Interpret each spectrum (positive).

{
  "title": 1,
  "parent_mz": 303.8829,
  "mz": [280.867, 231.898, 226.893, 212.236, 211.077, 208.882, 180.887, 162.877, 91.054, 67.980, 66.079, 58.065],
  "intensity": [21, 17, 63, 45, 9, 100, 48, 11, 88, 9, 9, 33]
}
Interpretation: Reads as inorganic or metal-containing ion. This scan alone may not settle the call. It comes off at 6.6 min. CE 35.

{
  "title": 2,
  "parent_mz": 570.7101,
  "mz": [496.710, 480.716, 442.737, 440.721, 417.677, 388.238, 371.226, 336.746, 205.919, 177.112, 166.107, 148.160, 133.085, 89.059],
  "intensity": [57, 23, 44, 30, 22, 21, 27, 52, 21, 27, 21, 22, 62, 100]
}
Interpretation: Reads as inorganic or metal-containing ion. This scan alone may not settle the call. It comes off at 6.6 min. CE 35.

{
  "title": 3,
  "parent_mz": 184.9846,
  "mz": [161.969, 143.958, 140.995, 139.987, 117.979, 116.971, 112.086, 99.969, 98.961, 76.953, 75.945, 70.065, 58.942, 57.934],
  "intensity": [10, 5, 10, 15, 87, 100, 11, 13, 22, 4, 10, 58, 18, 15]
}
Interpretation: Reads as inorganic or metal-containing ion. It comes off at 6.7 min. CE 35.

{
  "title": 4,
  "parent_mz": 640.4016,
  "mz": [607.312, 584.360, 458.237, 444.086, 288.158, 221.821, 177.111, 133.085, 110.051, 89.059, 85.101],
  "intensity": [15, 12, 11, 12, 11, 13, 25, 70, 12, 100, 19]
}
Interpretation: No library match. Tentative formulas, best first: C34H58NO10+ (score 0.08, explains 60%). The spectrum may be mixed. It comes off at 6.7 min. CE 35.

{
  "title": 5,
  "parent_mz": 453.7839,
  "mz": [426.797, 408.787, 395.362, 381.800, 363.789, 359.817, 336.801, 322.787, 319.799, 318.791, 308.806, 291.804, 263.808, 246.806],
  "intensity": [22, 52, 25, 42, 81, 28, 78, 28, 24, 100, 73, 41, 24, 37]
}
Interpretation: Reads as inorganic or metal-containing ion. This scan alone may not settle the call. It comes off at 6.7 min. CE 35.

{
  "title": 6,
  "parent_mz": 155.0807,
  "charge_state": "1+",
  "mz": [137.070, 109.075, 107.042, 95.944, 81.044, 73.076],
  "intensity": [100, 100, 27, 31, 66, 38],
  "label": ["C7H9N2O+", "C6H9N2+", "", "", "C4H5N2+", "C3H9N2+"]
}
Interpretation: Tentatively 3-(1H-imidazol-4-yl)-2-methylpropanoic acid, CC(Cc1c[nH]cn1)C(=O)O (C7H10N2O2, [M+H]+). It comes off at 6.7 min. CE 35.
Possible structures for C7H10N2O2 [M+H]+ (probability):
- 3-(1H-imidazol-4-yl)-2-methylpropanoic acid, CC(Cc1c[nH]cn1)C(=O)O: 66%
- other: 34%

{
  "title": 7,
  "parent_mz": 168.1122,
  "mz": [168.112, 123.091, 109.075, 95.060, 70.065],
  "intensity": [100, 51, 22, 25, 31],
  "label": ["precursor", "C7H11N2+", "C6H9N2+", "C5H7N2+", "C4H8N+"]
}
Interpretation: Composition C8H14N3O+; not identified further. This scan alone may not settle the call. It comes off at 6.7 min. CE 35.

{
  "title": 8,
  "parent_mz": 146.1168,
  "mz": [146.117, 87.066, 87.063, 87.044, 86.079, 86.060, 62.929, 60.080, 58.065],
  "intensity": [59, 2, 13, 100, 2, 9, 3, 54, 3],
  "label": ["precursor", "", "", "C4H7O2+", "", "C4H8NO+", "", "C3H10N+", ""]
}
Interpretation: Tentatively Deoxycarnitine, C[N+](C)(C)CCCC(=O)O (C7H16NO2, [M]+). It comes off at 6.7 min. CE 35.
Possible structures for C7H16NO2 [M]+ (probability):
- Deoxycarnitine, C[N+](C)(C)CCCC(=O)O: 60%
- Acetylcholine, CC(=O)OCC[N+](C)(C)C: 10%
- other: 30%

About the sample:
Species: Homo sapiens
Instrument: Obitrap ID-X Tribrid
Time: 219 days post-mortem
Method: HILIC, positive ESI, metabolomics
Material: tibial bone
Clinical group: deceased body donor
Decomposition stage: Skeletonised
Data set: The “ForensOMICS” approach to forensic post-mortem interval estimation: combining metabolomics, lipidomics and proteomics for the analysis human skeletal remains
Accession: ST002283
